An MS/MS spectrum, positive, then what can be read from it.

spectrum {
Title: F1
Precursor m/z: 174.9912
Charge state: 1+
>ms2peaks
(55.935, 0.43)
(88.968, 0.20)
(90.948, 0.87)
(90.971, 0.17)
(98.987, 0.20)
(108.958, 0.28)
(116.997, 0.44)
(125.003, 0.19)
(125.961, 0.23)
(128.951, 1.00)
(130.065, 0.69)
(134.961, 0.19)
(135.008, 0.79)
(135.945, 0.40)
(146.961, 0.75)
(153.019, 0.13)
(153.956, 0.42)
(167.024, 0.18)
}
Reads as inorganic or metal-containing ion. (p = 0.80). RT 1.3 min.

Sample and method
Instrument: Q Exactive
Study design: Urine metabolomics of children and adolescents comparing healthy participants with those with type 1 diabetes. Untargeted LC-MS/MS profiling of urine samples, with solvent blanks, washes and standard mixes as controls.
Method: C18 RP-UHPLC positive mode, Q Exactive
Run type: blank
Title: SEED Grants - - Urine
